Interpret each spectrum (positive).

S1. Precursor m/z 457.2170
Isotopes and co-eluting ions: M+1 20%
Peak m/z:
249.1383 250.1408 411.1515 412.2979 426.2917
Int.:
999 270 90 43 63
Candidate ion formulas, none certain: C21H33N2O9+, score 0.15. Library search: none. RT = 2399 s Energy setting: 35.

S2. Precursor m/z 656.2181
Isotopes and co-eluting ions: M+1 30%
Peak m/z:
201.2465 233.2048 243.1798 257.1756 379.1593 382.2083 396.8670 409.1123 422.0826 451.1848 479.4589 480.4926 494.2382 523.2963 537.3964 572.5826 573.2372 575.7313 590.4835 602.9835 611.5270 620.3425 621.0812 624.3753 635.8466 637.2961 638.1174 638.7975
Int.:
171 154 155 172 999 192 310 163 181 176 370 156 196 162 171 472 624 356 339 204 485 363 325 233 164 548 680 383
Ion formula probably C29H38NO16+. Some main peaks are unassigned, so the spectrum may be mixed. RT = 2427 s Energy setting: 35.

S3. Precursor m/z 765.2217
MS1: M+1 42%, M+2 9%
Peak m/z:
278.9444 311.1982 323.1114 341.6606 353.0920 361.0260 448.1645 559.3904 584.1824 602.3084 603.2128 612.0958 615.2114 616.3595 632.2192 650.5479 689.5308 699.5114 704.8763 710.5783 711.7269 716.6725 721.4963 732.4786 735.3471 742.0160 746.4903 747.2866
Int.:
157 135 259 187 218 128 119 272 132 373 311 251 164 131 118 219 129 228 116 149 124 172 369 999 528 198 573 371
Ion formula probably C33H42NaO19+. Some main peaks are unassigned, so the spectrum may be mixed. RT = 2494 s Energy setting: 35.

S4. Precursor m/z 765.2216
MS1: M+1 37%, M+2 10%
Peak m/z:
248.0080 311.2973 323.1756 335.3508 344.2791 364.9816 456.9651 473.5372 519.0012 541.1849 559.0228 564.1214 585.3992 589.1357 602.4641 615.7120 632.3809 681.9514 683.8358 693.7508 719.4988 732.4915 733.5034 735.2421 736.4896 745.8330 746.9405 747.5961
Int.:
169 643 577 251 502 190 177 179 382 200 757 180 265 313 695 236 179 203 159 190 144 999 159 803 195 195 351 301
Ion formula probably C33H42NaO19+. Some main peaks are unassigned, so the spectrum may be mixed. RT = 2496 s Energy setting: 35.

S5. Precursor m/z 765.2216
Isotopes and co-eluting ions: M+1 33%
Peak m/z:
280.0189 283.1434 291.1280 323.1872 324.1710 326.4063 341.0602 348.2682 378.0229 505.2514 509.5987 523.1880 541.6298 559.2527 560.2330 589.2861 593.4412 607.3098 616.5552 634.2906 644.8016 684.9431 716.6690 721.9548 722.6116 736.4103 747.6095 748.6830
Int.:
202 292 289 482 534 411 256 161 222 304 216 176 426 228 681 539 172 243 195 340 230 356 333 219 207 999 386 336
Ion formula probably C33H42NaO19+. This scan alone may not settle the call. Some main peaks are unassigned, so the spectrum may be mixed. RT = 2499 s Energy setting: 35.

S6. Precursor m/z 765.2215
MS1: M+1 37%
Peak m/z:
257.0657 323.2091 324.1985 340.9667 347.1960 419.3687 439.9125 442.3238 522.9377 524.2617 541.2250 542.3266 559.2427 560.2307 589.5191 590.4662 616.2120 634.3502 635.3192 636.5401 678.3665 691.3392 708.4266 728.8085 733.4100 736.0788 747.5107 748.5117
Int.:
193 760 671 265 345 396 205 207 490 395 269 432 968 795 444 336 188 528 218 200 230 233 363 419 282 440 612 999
Ion formula probably C33H42NaO19+. This scan alone may not settle the call. Some main peaks are unassigned, so the spectrum may be mixed. RT = 2500 s Energy setting: 35.

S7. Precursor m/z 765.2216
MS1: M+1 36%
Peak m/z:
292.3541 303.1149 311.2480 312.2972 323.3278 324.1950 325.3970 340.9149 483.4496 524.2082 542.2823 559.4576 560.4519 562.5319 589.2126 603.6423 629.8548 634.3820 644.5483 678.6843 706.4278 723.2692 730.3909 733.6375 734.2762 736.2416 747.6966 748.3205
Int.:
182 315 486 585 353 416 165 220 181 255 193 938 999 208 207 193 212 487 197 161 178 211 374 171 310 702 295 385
Ion formula probably C33H42NaO19+. This scan alone may not settle the call. Some main peaks are unassigned, so the spectrum may be mixed. RT = 2502 s Energy setting: 35.

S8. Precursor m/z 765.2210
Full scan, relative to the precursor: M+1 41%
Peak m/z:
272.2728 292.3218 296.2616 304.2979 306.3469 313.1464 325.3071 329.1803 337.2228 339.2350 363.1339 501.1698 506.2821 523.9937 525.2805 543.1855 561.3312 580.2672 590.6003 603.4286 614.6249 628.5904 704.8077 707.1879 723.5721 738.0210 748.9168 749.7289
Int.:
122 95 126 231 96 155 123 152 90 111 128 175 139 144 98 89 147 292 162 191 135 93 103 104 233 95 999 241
Ion formula probably C33H42NaO19+. This scan alone may not settle the call. Some main peaks are unassigned, so the spectrum may be mixed. RT = 2509 s Energy setting: 35.

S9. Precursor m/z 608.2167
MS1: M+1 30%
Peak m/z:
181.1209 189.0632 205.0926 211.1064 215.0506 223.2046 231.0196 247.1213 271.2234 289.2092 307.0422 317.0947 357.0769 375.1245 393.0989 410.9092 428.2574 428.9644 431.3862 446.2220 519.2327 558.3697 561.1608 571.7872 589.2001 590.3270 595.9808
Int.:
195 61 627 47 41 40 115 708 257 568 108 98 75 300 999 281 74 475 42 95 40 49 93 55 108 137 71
Candidate ion formulas, none certain: C33H33F3N3O3S+, score 0.41. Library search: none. RT = 2514 s Energy setting: 35.

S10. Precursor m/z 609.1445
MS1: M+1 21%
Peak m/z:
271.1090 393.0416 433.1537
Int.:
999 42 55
Ion formula probably C27H29O16+. This scan alone may not settle the call. Some main peaks are unassigned, so the spectrum may be mixed. RT = 2515 s Energy setting: 35.

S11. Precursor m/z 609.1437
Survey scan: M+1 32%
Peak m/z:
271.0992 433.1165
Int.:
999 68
Ion formula probably C27H29O16+. This scan alone may not settle the call. Some main peaks are unassigned, so the spectrum may be mixed. RT = 2516 s Energy setting: 35.

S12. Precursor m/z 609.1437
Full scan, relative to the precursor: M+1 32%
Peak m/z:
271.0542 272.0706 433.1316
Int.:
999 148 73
Ion formula probably C27H29O16+. RT = 2518 s Energy setting: 35.

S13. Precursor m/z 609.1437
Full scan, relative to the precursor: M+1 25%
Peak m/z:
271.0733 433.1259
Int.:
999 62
Ion formula probably C27H29O16+. This scan alone may not settle the call. RT = 2518 s Energy setting: 35.

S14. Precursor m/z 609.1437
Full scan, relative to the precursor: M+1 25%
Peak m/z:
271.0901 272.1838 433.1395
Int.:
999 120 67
Ion formula probably C27H29O16+. This scan alone may not settle the call. Some main peaks are unassigned, so the spectrum may be mixed. RT = 2519 s Energy setting: 35.

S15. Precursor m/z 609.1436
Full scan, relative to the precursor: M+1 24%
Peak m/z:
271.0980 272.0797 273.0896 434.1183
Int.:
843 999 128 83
Ion formula probably C27H29O16+. This scan alone may not settle the call. Some main peaks are unassigned, so the spectrum may be mixed. RT = 2523 s Energy setting: 35.

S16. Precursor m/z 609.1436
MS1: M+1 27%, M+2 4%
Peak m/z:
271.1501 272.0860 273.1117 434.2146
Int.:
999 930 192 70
Ion formula probably C27H29O16+. This scan alone may not settle the call. RT = 2525 s Energy setting: 35.

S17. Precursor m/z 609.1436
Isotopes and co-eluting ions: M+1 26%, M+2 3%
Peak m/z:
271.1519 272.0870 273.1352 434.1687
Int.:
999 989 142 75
The ion is C27H29O16+. This scan alone may not settle the call. RT = 2527 s Energy setting: 35.

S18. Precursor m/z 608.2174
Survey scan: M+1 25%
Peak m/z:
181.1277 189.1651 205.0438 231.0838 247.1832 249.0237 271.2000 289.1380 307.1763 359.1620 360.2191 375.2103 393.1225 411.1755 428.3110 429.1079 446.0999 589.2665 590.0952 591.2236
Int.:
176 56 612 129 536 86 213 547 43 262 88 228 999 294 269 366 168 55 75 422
Candidate ion formulas, none certain: C33H33F3N3O3S+, score 0.28. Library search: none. RT = 2565 s Energy setting: 35.

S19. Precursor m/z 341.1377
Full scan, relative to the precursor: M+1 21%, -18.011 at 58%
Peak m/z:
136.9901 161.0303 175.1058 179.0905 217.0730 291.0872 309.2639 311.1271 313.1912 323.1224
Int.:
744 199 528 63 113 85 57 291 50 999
Ion formula probably C20H21O5+. Some main peaks are unassigned, so the spectrum may be mixed. RT = 2565 s Energy setting: 35.

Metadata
Listed for the study as a whole: Petroselinum crispum, blank sample
MS platform: LTQ-FT (Thermo Fisher Scientific)
Run details: cultivar: Paramount; treatment: cultivation shelf grown; organism: Petroselinum crispum; tissue: root
Dataset: LC-MS analysis of parsley
Accession: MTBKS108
